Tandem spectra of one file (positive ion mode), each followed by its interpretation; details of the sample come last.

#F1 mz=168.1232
89.060 999 C4H9O2+ (loss of C2H9NO2)
151.097 435 C6H15O4+ (loss of NH3)
133.086 115 C6H13O3+ (loss of H2O + NH3)
84.960 83
107.071 39
126.055 34
ID: Likely Triethylene glycol, OCCOCCOCCO (C6H14O4, [M+NH4]+). Eluted at 0.9 min.
Candidates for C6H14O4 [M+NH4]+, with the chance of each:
Triethylene glycol, OCCOCCOCCO: 81%
not listed: 19%

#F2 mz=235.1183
103.040 999 C4H7O3+ (loss of C6H12O3)
87.045 551 C4H7O2+ (loss of C6H12O4)
89.060 405 C4H9O2+ (loss of C6H10O4)
133.086 140 C6H13O3+ (loss of C4H6O3)
121.086 84 C5H13O3+ (loss of C5H6O3)
131.071 84 C6H11O3+ (loss of C4H8O3)
103.076 73 C5H11O2+ (loss of C5H8O4)
99.044 42 C5H7O2+ (loss of C5H12O4)
183.210 41
211.928 37
101.024 32
134.070 32
ID: Ion C10H19O6+, likely [M+H]+ of C10H18O6; structure open. Eluted at 2.1 min.
Candidates, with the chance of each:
O=C1COCCOCCOCCOCCO1 as [M+H]+ (in silico): 12%
O=C(CO)OCCOCCOCCOCCO as [M+H-H2O]+: 5%
not listed: 83%

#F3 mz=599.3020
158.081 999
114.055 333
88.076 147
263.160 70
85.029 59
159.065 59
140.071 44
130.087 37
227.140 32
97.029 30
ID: Small ions: 114.055 C5H8NO2+, 88.076 C4H10NO+, 85.029 C4H5O2+. Formula candidates: C25H47N2O14+ (97% of fragment height). Eluted at 2.3 min.

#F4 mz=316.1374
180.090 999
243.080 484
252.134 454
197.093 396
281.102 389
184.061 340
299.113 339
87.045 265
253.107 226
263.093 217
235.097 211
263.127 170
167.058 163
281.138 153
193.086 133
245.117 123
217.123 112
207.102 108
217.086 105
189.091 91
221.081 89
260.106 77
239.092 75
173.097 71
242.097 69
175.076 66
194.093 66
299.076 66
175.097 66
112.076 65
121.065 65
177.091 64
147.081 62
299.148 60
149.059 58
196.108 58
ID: Tentative composition C14H22NO7+. This scan alone may not settle the call. Eluted at 2.8 min.

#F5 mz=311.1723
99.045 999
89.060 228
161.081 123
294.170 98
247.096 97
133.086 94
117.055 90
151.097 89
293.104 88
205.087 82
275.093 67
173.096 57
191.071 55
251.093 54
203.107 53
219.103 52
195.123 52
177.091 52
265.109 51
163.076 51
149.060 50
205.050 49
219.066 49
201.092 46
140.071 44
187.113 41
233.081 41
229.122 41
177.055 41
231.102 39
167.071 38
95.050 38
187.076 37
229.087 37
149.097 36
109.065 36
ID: Small ions: 117.055 C5H9O3+, 99.045 C5H7O2+, 89.060 C4H9O2+. Eluted at 2.8 min.

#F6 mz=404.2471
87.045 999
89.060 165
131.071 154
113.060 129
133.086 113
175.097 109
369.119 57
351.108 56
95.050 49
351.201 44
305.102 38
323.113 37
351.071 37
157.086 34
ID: Formula candidates: C20H38NO5S+ (72% of fragment height). If right, neutral C20H37NO5S, [M+H]+. If C20H38NO5S+: main product ions: 351.201 C20H31O3S+, 175.097 C8H15O4+, 131.071 C6H11O3+, 113.060 C6H9O2+, 95.050 C6H7O+, 87.045 C4H7O2+. Eluted at 2.8 min.

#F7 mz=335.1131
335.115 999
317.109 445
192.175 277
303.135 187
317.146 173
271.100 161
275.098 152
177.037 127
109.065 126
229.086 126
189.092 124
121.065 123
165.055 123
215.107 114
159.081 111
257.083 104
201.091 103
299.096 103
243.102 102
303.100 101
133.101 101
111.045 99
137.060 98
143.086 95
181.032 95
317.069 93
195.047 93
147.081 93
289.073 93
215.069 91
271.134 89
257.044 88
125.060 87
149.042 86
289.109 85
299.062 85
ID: Tentative composition C17H19O7+. Eluted at 2.9 min.

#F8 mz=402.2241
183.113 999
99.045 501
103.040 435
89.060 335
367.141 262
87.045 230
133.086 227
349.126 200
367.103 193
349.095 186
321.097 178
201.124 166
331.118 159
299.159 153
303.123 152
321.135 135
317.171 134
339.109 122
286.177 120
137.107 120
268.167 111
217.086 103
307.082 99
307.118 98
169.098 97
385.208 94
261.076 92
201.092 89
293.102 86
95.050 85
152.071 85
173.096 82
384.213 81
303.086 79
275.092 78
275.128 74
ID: Small ions: 137.107 C8H13N2+, 103.040 C4H7O3+, 99.045 C5H7O2+, 95.050 C6H7O+, 89.060 C4H9O2+, 87.045 C4H7O2+. Formula candidates: C18H32N3O7+ (64% of fragment height). Eluted at 3.0 min.

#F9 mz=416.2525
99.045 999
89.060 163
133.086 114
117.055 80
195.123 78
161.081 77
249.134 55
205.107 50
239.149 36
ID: Small ions: 117.055 C5H9O3+, 99.045 C5H7O2+, 89.060 C4H9O2+. Eluted at 3.0 min.

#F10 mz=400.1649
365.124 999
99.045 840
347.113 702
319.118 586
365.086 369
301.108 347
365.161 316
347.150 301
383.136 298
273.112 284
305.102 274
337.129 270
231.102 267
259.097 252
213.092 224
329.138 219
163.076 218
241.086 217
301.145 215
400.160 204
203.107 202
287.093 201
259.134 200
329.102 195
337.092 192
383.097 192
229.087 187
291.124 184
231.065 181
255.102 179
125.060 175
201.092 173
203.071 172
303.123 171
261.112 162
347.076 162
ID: Small ions: 99.045 C5H7O2+. Eluted at 3.1 min.

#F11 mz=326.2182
115.076 999 C6H11O2+
89.060 363 C4H9O2+
219.029 275
99.045 268 C5H7O2+
133.086 217 C6H13O3+ (loss of C8H19NO4)
291.124 188
309.134 179
233.045 144
273.113 137
309.097 116
245.117 110
245.081 103
87.045 93 C4H7O2+
291.088 88
263.129 84
231.103 73
203.107 72
159.102 71 C8H15O3+ (loss of C6H17NO4)
217.123 59
189.092 57
217.087 55
227.108 51
249.113 50
290.109 47
185.097 47
308.153 46
103.040 46 C4H7O3+
201.091 42
294.098 40
175.076 40 C11H11O2+ (loss of C3H21NO5)
199.111 38
175.112 37
263.092 36
219.102 36
248.093 36
177.113 36
ID: Ion C14H32NO7+, likely [M+NH4]+ of C14H28O7; structure open. This scan alone may not settle the call. Eluted at 3.2 min.
Candidates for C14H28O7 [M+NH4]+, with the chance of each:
CC(=O)CCOCCOCCOCCOCCOCCO: 33%
C=COCCOCCOCCOCCOCCOCCO: 21%
CCCC(=O)OCCOCCOCCOCCOCCO: 3%
not listed: 43%

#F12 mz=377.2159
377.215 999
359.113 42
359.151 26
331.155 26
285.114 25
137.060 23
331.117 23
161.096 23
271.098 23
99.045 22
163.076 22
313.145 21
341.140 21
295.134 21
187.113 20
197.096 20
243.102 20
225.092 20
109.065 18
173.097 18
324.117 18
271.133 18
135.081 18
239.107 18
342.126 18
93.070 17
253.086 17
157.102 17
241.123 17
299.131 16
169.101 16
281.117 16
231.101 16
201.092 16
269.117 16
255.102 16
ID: Tentative composition C16H34NaO8+. Another ion of the same compound would help confirm this. Eluted at 3.3 min.

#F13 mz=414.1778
89.060 999 C4H9O2+
133.086 670 C6H13O3+
177.112 340 C8H17O4+
283.176 326
379.139 247 C19H23O8+ (loss of H2O + NH3)
87.045 219 C4H7O2+
361.128 189 C19H21O7+ (loss of 2 H2O + NH3)
361.166 160
333.134 145 C18H21O6+ (loss of CH7NO3)
99.045 127 C5H7O2+
315.123 109 C18H19O5+ (loss of CH9NO4)
141.055 107 C7H9O3+
319.119 101 C17H19O6+ (loss of C2H9NO3)
397.154 99
273.113 95 C16H17O4+ (loss of C3H11NO5)
343.155 93
351.147 92 C18H23O7+ (loss of CH5NO2)
131.070 86 C6H11O3+
379.178 81
175.097 79 C8H15O4+
287.128 77 C17H19O4+ (loss of C2H9NO5)
117.055 77 C5H9O3+
301.108 72 C17H17O5+ (loss of C2H11NO4)
127.076 71 C7H11O2+
245.116 68
379.101 65
231.103 64 C14H15O3+ (loss of C5H13NO6)
343.118 63 C19H19O6+ (loss of H9NO3)
347.113 63 C18H19O7+ (loss of CH9NO2)
305.138 59 C17H21O5+ (loss of C2H7NO4)
315.160 58
259.097 58
199.113 58 C14H15O+
351.107 58 C17H19O8+ (loss of C2H9NO)
173.096 57 C12H13O+
259.133 57 C16H19O3+ (loss of C3H9NO6)
ID: Ion C19H28NO9+, likely [M+NH4]+ of C19H24O9; structure open. Eluted at 3.4 min.

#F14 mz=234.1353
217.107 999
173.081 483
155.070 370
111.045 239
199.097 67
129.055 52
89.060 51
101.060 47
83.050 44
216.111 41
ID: Small ions: 129.055 C6H9O3+, 89.060 C4H9O2+. Eluted at 3.5 min.

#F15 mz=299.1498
135.081 999 C9H11O+ (loss of C6H12O5)
107.086 638 C8H11+ (loss of C7H12O6)
129.055 409 C6H9O3+ (loss of C9H14O3)
83.050 303 C5H7O+
111.045 283 C6H7O2+ (loss of C9H16O4)
147.066 211 C6H11O4+ (loss of C9H12O2)
85.029 210 C4H5O2+
119.086 137 C9H11+ (loss of C6H12O6)
263.128 122 C15H19O4+ (loss of 2 H2O)
165.076 113 C6H13O5+ (loss of C9H10O)
221.117 109 C13H17O3+ (loss of C2H6O3)
175.112 107 C12H15O+ (loss of C3H8O5)
235.133 102 C14H19O3+ (loss of CH2O2 + H2O)
99.045 94 C5H7O2+
217.123 92 C14H17O2+ (loss of CH6O4)
133.101 85 C10H13+ (loss of C5H10O6)
203.107 80 C13H15O2+ (loss of C2H8O4)
281.139 74 C15H21O5+ (loss of H2O)
103.039 74 C4H7O3+ (loss of C11H16O3)
177.092 73 C11H13O2+ (loss of C4H10O4)
91.055 73 C7H7+
161.096 69 C11H13O+ (loss of C4H10O5)
123.081 69 C8H11O+ (loss of C7H12O5)
151.076 68 C9H11O2+ (loss of C6H12O4)
221.082 67 C12H13O4+ (loss of C3H10O2)
105.070 66 C8H9+ (loss of C7H14O6)
235.096 65
193.123 65 C12H17O2+ (loss of C3H6O4)
189.128 65 C13H17O+ (loss of C2H6O5)
147.117 64 C11H15+ (loss of C4H8O6)
193.086 64 C11H13O3+ (loss of C4H10O3)
165.091 64 C10H13O2+ (loss of C5H10O4)
175.076 64
87.045 61 C4H7O2+
179.107 59 C11H15O2+ (loss of C4H8O4)
189.091 59 C12H13O2+ (loss of C3H10O4)
ID: Ion C15H23O6+, likely [M+H]+ of C15H22O6; structure open. Eluted at 3.5 min.

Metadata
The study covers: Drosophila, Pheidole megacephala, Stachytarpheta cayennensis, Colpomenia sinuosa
Acquired on: Q Exactive
This injection: material: seawater dissolved organic matter; method: C18 reverse phase, positive mode, Q Exactive; extract: methanol (100%); latitude and longitude as deposited: 21.59 N, 157.96 W
Data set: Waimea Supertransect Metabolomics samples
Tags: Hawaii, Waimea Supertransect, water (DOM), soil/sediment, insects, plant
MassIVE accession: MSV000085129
